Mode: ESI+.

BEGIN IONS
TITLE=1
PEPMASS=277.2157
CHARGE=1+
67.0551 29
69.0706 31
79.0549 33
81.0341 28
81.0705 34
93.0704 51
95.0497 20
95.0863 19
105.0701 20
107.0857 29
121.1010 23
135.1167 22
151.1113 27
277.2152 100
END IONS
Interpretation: Formula candidates: C18H29O2+, score 0.92. Under C18H29O2+: fragments: 151.1113 C10H15O+, 135.1167 C10H15+, 121.1010 C9H13+, 107.0857 C8H11+, 105.0701 C8H9+, 95.0863 C7H11+, 95.0497 C6H7O+, 93.0704 C7H9+, 81.0705 C6H9+, 81.0341 C5H5O+, 79.0549 C6H7+, 69.0706 C5H9+, 67.0551 C5H7+. RT = 34.1 min

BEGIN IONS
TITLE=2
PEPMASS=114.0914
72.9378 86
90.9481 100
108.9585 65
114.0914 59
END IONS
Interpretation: Ion formula probably C6H12NO+. Much of the strong signal is not assigned to this ion. RT = 34.5 min

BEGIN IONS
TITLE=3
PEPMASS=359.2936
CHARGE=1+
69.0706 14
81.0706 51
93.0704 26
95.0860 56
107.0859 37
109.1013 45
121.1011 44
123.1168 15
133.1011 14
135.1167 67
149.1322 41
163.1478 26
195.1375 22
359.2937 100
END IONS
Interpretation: [M+H-H2O]+ of C24H40O3; probably Lithocholic acid, CC(CCC(=O)O)C1CCC2C3CCC4CC(O)CCC4(C)C3CCC12C or a near isomer. Class: Steroids and steroid derivatives. RT = 34.5 min.
Fragment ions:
- m/z 69.0706 C5H9+
- m/z 81.0706 C6H9+
- m/z 93.0704 C7H9+
- m/z 95.0860 C7H11+
- m/z 107.0859 C8H11+
- m/z 109.1013 C8H13+
- m/z 121.1011 C9H13+
- m/z 123.1168 C9H15+
- m/z 133.1011 C10H13+
- m/z 135.1167 C10H15+
- m/z 149.1322 C11H17+
- m/z 163.1478 C12H19+
- m/z 195.1375 C12H19O2+
- m/z 359.2937 precursor
Chance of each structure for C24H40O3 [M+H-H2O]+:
- 0.30 Lithocholic acid, CC(CCC(=O)O)C1CCC2C3CCC4CC(O)CCC4(C)C3CCC12C
- 0.04 CC(CCC(=O)O)C1CCC2C3CCC4CCCC(O)C4(C)C3CCC12C
- 0.03 7alpha-Hydroxy-5beta-cholan-24-oic Acid, CC(CCC(=O)O)C1CCC2C3C(O)CC4CCCCC4(C)C3CCC12C
- 0.63 something else

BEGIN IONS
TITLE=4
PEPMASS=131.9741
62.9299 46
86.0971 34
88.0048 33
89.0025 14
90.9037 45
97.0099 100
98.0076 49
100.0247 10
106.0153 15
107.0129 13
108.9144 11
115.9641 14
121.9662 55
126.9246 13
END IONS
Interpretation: Unknown. RT = 34.6 min

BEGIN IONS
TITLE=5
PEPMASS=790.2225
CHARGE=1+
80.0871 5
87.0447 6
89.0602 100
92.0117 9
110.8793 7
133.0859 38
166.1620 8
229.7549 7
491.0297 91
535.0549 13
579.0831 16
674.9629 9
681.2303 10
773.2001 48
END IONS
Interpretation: Neutral losses: NH3 to 773.2001. Low-mass fragments fit 133.0859 C6H13O3+, 89.0602 C4H9O2+, 87.0447 C4H7O2+. RT = 34.7 min

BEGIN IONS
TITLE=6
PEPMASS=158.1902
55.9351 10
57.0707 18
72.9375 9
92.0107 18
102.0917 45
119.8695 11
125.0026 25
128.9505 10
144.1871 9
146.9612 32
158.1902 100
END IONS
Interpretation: Ion formula probably C10H24N+. RT = 34.8 min

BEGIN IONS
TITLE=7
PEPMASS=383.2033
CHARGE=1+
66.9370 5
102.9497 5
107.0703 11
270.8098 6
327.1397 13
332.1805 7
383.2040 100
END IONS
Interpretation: Ion formula probably C18H32NaO7+. RT = 35.1 min

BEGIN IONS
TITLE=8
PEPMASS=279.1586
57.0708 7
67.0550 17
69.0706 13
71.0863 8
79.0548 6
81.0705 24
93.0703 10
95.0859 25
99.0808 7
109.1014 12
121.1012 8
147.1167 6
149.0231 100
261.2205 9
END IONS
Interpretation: [M+H]+ of C16H22O4; a weak lead is Dibutyl phthalate, CCCCOC(=O)c1ccccc1C(=O)OCCCC or something close to it. RT = 35.3 min.
Fragment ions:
- m/z 57.0708 C4H9+
- m/z 67.0550 C5H7+
- m/z 69.0706 C5H9+
- m/z 71.0863 C5H11+
- m/z 79.0548 C6H7+
- m/z 81.0705 C6H9+
- m/z 93.0703 C7H9+
- m/z 95.0859 C7H11+
- m/z 99.0808 C6H11O+
- m/z 109.1014 C8H13+
- m/z 121.1012 C9H13+
- m/z 147.1167 C11H15+
- m/z 149.0231 C8H5O3+
Chance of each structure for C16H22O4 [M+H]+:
- 0.66 Dibutyl phthalate, CCCCOC(=O)c1ccccc1C(=O)OCCCC
- 0.06 Diisobutyl phthalate, CC(C)COC(=O)c1ccccc1C(=O)OCC(C)C
- 0.28 something else

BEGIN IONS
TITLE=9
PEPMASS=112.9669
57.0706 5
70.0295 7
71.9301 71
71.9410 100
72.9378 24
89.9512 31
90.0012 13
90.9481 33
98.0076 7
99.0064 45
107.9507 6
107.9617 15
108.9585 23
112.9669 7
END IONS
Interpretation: Likely inorganic or metal-containing ion. A better scan would help confirm this. RT = 35.6 min

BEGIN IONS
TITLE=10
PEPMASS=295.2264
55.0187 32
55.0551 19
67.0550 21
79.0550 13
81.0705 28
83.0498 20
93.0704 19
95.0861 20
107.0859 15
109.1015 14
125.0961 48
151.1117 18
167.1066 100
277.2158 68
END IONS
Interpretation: Likely formula C18H30O3 ([M+H]+, ion C18H31O3+). RT = 35.8 min.
Fragment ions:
- m/z 55.0187 C3H3O+
- m/z 55.0551 C4H7+
- m/z 67.0550 C5H7+
- m/z 79.0550 C6H7+
- m/z 81.0705 C6H9+
- m/z 83.0498 C5H7O+
- m/z 93.0704 C7H9+
- m/z 95.0861 C7H11+
- m/z 107.0859 C8H11+
- m/z 109.1015 C8H13+
- m/z 125.0961 C8H13O+
- m/z 151.1117 C10H15O+
- m/z 167.1066 C10H15O2+

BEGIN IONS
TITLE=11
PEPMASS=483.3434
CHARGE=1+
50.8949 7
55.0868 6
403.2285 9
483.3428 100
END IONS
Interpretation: Composition C29H48NaO4+; not identified further. This ion alone may not settle the call. RT = 36.0 min

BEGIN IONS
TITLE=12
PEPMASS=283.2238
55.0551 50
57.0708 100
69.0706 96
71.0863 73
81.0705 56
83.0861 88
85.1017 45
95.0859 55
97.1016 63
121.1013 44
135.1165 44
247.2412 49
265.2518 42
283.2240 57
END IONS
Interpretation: [M+Na]+ of C15H32O3; a weak lead is 2-(2-undecoxyethoxy)ethanol, CCCCCCCCCCCOCCOCCO or something close to it. This ion alone may not settle the call. RT = 36.1 min.
Fragment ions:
- m/z 55.0551 C4H7+
- m/z 57.0708 C4H9+
- m/z 69.0706 C5H9+
- m/z 71.0863 C5H11+
- m/z 81.0705 C6H9+
- m/z 83.0861 C6H11+
- m/z 85.1017 C6H13+
- m/z 95.0859 C7H11+
- m/z 97.1016 C7H13+
- m/z 121.1013 C9H13+
- m/z 135.1165 C10H15+
- m/z 283.2240 precursor

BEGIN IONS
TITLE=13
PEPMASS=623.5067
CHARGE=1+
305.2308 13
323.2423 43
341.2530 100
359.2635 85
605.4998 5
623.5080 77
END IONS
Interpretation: Not annotated. RT = 36.4 min

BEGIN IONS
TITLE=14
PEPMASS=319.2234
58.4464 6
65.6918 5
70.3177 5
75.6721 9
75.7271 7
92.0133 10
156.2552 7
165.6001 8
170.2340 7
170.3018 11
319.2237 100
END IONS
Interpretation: Composition C18H32NaO3+; not identified further. This ion alone may not settle the call. RT = 36.5 min

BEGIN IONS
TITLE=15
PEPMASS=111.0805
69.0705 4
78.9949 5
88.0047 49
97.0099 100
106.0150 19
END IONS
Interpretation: Ion formula probably C7H11O+. This ion alone may not settle the call. Much of the strong signal is not assigned to this ion. RT = 36.8 min

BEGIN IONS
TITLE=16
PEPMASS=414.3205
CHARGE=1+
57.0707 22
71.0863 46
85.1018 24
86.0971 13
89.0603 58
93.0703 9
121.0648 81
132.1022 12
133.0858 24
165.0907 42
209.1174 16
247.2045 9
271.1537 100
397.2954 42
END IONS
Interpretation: Likely formula C23H40O5 ([M+NH4]+, ion C23H44NO5+). RT = 36.9 min.
Fragment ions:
- m/z 57.0707 C4H9+
- m/z 71.0863 C5H11+
- m/z 85.1018 C6H13+
- m/z 93.0703 C7H9+
- m/z 121.0648 C8H9O+
- m/z 165.0907 C10H13O2+
- m/z 209.1174 C12H17O3+
- m/z 271.1537 C14H23O5+
- m/z 397.2954 C23H41O5+ (NH3 lost)
Chance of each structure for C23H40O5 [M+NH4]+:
- 0.30 CCCCCCC(C)(C)c1ccc(OCCOCCOCCOCCO)cc1
- 0.70 something else

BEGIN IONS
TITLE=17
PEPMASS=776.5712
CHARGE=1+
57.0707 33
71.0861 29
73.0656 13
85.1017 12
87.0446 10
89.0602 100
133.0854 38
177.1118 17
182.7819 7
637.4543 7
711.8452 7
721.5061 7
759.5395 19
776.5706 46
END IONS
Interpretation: Likely formula C38H78O14 ([M+NH4]+, ion C38H82NO14+). RT = 37.3 min.
Fragment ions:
- m/z 57.0707 C4H9+
- m/z 71.0861 C5H11+
- m/z 73.0656 C4H9O+
- m/z 85.1017 C6H13+
- m/z 87.0446 C4H7O2+
- m/z 89.0602 C4H9O2+
- m/z 133.0854 C6H13O3+
- m/z 177.1118 C8H17O4+
- m/z 776.5706 precursor
Chance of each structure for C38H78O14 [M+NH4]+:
- 0.47 CCCCCCCCCCCCOCCOCCOCCOCCOCCOCCOCCOCCOCCOCCOCCOCCOCCO
- 0.53 something else

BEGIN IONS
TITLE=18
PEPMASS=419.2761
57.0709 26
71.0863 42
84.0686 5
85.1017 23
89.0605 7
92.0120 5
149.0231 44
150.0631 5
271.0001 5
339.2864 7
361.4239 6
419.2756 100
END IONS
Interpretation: Likely formula C23H40O5 ([M+Na]+, ion C23H40NaO5+). This ion alone may not settle the call. RT = 37.3 min.
Fragment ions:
- m/z 57.0709 C4H9+
- m/z 71.0863 C5H11+
- m/z 85.1017 C6H13+
- m/z 149.0231 C8H5O3+
- m/z 419.2756 precursor

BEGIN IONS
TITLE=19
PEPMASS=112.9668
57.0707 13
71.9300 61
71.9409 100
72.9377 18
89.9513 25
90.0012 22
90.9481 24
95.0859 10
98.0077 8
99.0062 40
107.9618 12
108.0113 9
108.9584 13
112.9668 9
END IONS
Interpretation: Likely inorganic or metal-containing ion. A better scan would help confirm this. RT = 37.6 min

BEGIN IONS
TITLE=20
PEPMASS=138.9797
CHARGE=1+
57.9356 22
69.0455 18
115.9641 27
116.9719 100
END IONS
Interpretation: Likely inorganic or metal-containing ion. RT = 37.6 min

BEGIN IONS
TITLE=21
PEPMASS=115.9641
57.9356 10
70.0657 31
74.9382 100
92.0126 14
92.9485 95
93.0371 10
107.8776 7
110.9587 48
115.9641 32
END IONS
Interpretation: Likely inorganic or metal-containing ion. RT = 37.8 min

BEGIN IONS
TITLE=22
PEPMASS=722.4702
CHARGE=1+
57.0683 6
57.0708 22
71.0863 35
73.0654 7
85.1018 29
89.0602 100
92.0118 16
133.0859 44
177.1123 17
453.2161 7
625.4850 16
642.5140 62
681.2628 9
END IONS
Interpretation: Low-mass fragments fit 133.0859 C6H13O3+, 89.0602 C4H9O2+, 85.1018 C6H13+, 73.0654 C4H9O+. RT = 37.9 min

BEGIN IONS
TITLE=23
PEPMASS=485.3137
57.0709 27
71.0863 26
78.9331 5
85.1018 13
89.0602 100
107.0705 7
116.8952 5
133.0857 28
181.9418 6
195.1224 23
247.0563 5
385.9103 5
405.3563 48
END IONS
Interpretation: Ion formula probably C23H49O8S+. RT = 37.9 min.
Fragment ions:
- m/z 57.0709 C4H9+
- m/z 71.0863 C5H11+
- m/z 85.1018 C6H13+
- m/z 89.0602 C4H9O2+
- m/z 107.0705 C4H11O3+
- m/z 133.0857 C6H13O3+
- m/z 195.1224 C8H19O5+
Chance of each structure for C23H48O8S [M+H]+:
- 0.40 CCCCCCCCCCCCCCCOCCOCCOCCOCCOS(=O)(=O)O
- 0.60 something else

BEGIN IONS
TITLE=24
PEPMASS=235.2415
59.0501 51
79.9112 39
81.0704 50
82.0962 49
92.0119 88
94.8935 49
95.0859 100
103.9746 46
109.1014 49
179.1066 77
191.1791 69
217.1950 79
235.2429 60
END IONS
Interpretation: Ion formula probably C17H31+. RT = 37.9 min

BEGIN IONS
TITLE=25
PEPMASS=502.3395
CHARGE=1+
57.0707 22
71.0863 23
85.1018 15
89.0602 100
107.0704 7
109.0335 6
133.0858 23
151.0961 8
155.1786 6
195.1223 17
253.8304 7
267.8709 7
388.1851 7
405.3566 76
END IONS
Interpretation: [M+NH4]+ of C23H48O8S; a weak lead is CCCCCCCCCCCCCCCOCCOCCOCCOCCOS(=O)(=O)O or something close to it. RT = 38.0 min.
Fragment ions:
- m/z 57.0707 C4H9+
- m/z 71.0863 C5H11+
- m/z 85.1018 C6H13+
- m/z 89.0602 C4H9O2+
- m/z 107.0704 C4H11O3+
- m/z 133.0858 C6H13O3+
- m/z 151.0961 C6H15O4+
- m/z 195.1223 C8H19O5+
Chance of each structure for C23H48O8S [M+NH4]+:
- 0.66 CCCCCCCCCCCCCCCOCCOCCOCCOCCOS(=O)(=O)O
- 0.34 something else

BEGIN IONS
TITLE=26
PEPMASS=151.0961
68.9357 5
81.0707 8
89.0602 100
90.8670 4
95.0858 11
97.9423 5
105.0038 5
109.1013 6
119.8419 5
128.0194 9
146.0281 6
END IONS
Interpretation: Likely Triethylene glycol, OCCOCCOCCO (C6H14O4, [M+H]+). A better scan would help confirm this. RT = 38.6 min.
Fragment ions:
- m/z 89.0602 C4H9O2+ (C2H6O2 lost)
Chance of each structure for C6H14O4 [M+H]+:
- 0.71 Triethylene glycol, OCCOCCOCCO
- 0.29 something else

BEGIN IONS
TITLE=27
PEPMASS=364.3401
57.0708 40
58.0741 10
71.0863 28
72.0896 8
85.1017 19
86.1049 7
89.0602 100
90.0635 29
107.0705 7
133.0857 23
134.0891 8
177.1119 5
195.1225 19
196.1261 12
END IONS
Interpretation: [M+NH4]+ of C20H42O4; a weak lead is 2-[2-(2-tetradecoxyethoxy)ethoxy]ethanol, CCCCCCCCCCCCCCOCCOCCOCCO or something close to it. RT = 38.6 min.
Fragment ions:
- m/z 57.0708 C4H9+
- m/z 71.0863 C5H11+
- m/z 85.1017 C6H13+
- m/z 107.0705 C4H11O3+
Chance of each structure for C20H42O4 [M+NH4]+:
- 0.54 2-[2-(2-tetradecoxyethoxy)ethoxy]ethanol, CCCCCCCCCCCCCCOCCOCCOCCO
- 0.46 something else

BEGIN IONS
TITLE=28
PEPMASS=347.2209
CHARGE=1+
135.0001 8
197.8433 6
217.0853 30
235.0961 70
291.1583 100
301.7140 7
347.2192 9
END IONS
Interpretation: Composition C21H31O4+; not identified further. A better scan would help confirm this. RT = 39.0 min

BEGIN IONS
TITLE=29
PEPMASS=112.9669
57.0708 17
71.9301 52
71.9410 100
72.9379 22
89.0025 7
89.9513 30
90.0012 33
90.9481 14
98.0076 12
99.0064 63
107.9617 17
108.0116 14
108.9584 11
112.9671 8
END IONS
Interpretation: Likely inorganic or metal-containing ion. A better scan would help confirm this. RT = 39.2 min

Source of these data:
Mass spectrometer: Q Exactive
Material: sewage sludge
Method: iterative inclusion list acquisition
Study: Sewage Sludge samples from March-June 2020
